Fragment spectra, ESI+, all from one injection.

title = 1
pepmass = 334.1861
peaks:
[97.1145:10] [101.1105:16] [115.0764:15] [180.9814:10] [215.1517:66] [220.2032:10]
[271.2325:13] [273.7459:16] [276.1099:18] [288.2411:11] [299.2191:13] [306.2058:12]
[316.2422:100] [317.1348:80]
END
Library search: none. Formula: undetermined. Retention 33.0 min.

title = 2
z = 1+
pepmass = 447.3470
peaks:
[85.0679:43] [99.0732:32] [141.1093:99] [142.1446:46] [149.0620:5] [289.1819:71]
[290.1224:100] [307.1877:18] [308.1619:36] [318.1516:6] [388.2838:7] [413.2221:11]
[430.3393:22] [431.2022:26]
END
Tentative composition C28H47O4+. Much of the strong signal is not assigned to this ion. Retention 33.1 min.

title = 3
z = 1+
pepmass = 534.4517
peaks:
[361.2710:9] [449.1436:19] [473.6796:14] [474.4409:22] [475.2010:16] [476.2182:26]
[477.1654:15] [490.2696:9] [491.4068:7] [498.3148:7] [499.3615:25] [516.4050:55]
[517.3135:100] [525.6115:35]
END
Tentative composition C33H60NO4+. This scan alone may not settle the call. Retention 33.2 min.

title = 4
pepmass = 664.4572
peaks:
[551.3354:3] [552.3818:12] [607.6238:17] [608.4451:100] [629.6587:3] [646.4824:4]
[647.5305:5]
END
Tentative composition C42H64O4P+. What was isolated is the M+1 isotope of that ion. Retention 33.3 min.

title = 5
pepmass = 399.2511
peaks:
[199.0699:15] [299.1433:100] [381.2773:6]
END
The ion is C18H40O7P+. This scan alone may not settle the call. Much of the strong signal is not assigned to this ion. Retention 33.4 min.

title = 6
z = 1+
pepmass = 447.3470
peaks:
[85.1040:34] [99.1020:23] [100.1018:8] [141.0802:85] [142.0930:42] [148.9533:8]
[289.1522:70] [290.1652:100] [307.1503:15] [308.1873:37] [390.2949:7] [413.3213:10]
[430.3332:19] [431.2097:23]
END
Tentative composition C28H47O4+. This scan alone may not settle the call. Much of the strong signal is not assigned to this ion. Retention 33.5 min.

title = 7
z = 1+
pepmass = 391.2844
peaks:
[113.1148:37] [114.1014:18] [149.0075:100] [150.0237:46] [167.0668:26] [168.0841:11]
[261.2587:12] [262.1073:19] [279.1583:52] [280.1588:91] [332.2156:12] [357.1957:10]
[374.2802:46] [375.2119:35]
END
Tentative composition C24H39O4+. Much of the strong signal is not assigned to this ion. Retention 33.6 min.

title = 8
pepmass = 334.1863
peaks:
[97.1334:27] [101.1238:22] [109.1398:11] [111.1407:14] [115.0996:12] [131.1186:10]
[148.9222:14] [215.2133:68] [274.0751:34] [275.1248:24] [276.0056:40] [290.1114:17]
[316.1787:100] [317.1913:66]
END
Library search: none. Formula: undetermined. Low-mass fragments fit 131.1186 C6H15N2O+. Retention 33.7 min.

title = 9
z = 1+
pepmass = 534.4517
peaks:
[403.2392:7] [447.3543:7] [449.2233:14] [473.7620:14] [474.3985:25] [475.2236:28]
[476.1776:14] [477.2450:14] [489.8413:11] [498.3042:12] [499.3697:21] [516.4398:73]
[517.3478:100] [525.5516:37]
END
Tentative composition C33H60NO4+. Retention 33.7 min.

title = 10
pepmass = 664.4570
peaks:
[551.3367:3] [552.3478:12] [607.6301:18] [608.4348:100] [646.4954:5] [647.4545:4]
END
[M+H]+ of C42H63O4P; best candidate, uncertain: Tris(2,4-di-tert-butylphenyl)phosphate, CC(C)(C)c1ccc(OP(=O)(Oc2ccc(C(C)(C)C)cc2C(C)(C)C)Oc2ccc(C(C)(C)C)cc2C(C)(C)C)c(C(C)(C)C)c1. What was isolated is the M+1 isotope of that ion. Retention 33.7 min.

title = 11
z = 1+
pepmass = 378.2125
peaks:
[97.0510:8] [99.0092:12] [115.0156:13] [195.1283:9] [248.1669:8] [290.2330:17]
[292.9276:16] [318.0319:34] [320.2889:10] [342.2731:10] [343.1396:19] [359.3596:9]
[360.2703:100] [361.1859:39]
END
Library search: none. Formula: undetermined. Precursor loses NH3 to 361.1859. Low-mass fragments fit 97.0510 C3H5N4+. Retention 33.8 min.

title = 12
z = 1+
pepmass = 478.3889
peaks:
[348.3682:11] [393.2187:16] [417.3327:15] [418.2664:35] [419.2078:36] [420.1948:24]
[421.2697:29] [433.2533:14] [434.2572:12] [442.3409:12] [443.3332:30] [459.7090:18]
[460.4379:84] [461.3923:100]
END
Tentative composition C29H52NO4+. This scan alone may not settle the call. Retention 34.0 min.

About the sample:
Acquired on: LTQ Velos ETD
This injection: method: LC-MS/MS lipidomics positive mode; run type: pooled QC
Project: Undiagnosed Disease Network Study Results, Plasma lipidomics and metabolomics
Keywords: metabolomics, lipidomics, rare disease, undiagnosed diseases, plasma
